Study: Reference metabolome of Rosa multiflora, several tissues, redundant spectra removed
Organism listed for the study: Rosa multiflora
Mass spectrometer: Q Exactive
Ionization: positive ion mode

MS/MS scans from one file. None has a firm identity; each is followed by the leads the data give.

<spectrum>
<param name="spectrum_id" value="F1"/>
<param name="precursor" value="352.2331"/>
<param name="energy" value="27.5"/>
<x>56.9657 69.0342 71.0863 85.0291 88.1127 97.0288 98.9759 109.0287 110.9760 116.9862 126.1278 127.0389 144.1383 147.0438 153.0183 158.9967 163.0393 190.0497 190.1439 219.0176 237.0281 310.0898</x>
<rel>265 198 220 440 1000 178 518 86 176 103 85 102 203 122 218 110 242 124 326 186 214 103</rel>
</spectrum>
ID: Ion formula probably C16H34NO7+.
Peaks:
- m/z 69.0342 C4H5O+
- m/z 71.0863 C5H11+
- m/z 85.0291 C4H5O2+
- m/z 97.0288 C5H5O2+
- m/z 109.0287 C6H5O2+
- m/z 127.0389 C6H7O3+
- m/z 147.0438 C9H7O2+
- m/z 153.0183 C7H5O4+
- m/z 163.0393 C9H7O3+
- m/z 190.1439 C9H20NO3+

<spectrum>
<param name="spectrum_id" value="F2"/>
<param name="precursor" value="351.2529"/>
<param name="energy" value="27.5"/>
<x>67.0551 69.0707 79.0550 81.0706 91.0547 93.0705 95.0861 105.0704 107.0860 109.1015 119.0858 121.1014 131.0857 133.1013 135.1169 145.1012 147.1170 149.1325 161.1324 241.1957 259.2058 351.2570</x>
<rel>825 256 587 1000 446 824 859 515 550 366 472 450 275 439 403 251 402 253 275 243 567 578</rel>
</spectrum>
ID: Low-mass fragments fit 161.1324 C12H17+, 149.1325 C11H17+, 147.1170 C11H15+, 145.1012 C11H13+, 135.1169 C10H15+, 133.1013 C10H13+, 131.0857 C10H11+, 121.1014 C9H13+, 119.0858 C9H11+, 109.1015 C8H13+, 107.0860 C8H11+, 105.0704 C8H9+, 95.0861 C7H11+, 93.0705 C7H9+, 91.0547 C7H7+, 81.0706 C6H9+. Often a marker: 91.0547 (benzyl or tropylium); isomers are possible. Formula: undetermined. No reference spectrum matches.

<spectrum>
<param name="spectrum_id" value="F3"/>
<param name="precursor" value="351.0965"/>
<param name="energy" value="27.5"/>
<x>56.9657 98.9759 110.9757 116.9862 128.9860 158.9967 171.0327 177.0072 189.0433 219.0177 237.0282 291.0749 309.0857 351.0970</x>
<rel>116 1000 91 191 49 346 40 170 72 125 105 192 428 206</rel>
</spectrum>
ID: Reads as calcium adduct ion (CaC12H23O9+).

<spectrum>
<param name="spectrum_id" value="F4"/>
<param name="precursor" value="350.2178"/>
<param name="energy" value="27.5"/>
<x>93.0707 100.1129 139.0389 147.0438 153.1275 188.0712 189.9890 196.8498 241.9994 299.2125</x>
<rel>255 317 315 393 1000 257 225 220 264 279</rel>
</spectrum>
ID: Low-mass fragments fit 153.1275 C10H17O+, 139.0389 C7H7O3+. Formula: undetermined. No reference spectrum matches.

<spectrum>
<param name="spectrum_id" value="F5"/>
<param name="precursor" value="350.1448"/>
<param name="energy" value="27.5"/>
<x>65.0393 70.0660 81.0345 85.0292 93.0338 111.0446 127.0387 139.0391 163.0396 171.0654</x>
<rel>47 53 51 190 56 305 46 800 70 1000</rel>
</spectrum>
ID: [M+NH4]+ of C14H20O9; a weak lead is COc1ccc(O)c(OC2OC(CO)C(O)C(O)C2O)c1OC or something close to it. Likely class: Organooxygen compounds.
Peaks:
- m/z 65.0393 C5H5+
- m/z 81.0345 C5H5O+
- m/z 85.0292 C4H5O2+
- m/z 93.0338 C6H5O+
- m/z 111.0446 C6H7O2+
- m/z 127.0387 C6H7O3+
- m/z 139.0391 C7H7O3+
- m/z 163.0396 C9H7O3+
- m/z 171.0654 C8H11O4+
Possible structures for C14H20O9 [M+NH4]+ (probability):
- Koaburaside, COc1cc(OC2OC(CO)C(O)C(O)C2O)cc(OC)c1O 23%
- Leonuriside A, COc1cc(O)cc(OC)c1OC1OC(CO)C(O)C(O)C1O 10%
- COc1ccc(O)c(OC2OC(CO)C(O)C(O)C2O)c1OC 5%
- something else 62%

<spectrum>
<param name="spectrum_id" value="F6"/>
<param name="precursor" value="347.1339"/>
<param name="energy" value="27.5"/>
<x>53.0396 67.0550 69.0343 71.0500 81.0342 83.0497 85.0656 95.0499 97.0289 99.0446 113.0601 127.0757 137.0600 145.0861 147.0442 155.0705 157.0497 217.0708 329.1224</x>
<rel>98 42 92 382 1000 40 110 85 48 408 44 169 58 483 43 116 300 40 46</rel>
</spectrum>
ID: Ion C15H23O9+, likely [M+H]+ of C15H22O9; structure open.
Peaks:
- m/z 53.0396 C4H5+
- m/z 67.0550 C5H7+
- m/z 69.0343 C4H5O+
- m/z 71.0500 C4H7O+
- m/z 81.0342 C5H5O+
- m/z 83.0497 C5H7O+
- m/z 85.0656 C5H9O+
- m/z 95.0499 C6H7O+
- m/z 97.0289 C5H5O2+
- m/z 99.0446 C5H7O2+
- m/z 113.0601 C6H9O2+
- m/z 127.0757 C7H11O2+
- m/z 137.0600 C8H9O2+
- m/z 145.0861 C7H13O3+
- m/z 147.0442 C9H7O2+
- m/z 155.0705 C8H11O3+
- m/z 157.0497 C7H9O4+
- m/z 217.0708 C9H13O6+

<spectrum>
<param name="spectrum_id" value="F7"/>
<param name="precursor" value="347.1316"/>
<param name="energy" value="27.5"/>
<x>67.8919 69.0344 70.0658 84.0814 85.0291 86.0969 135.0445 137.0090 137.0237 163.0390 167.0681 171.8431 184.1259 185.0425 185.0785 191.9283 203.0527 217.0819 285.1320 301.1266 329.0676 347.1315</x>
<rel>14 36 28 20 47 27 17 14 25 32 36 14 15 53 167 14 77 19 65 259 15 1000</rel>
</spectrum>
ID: Precursor loses CH2O2 to 301.1266, C6H10O5 to 185.0785, C6H12O6 to 167.0681. Low-mass fragments fit 86.0969 C5H12N+, 85.0291 C4H5O2+, 84.0814 C5H10N+, 70.0658 C4H8N+. Formula: undetermined. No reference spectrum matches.

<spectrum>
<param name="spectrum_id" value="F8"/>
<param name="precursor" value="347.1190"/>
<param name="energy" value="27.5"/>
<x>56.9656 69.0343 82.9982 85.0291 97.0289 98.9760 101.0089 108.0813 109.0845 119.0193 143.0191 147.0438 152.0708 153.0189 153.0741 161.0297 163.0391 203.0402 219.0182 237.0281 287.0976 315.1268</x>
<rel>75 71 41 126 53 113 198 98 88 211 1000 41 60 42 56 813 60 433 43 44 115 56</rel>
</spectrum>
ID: Precursor loses C2H4O2 to 287.0976. Low-mass fragments fit 152.0708 C8H10NO2+, 108.0813 C7H10N+, 97.0289 C5H5O2+, 85.0291 C4H5O2+. Formula: undetermined. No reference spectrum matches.
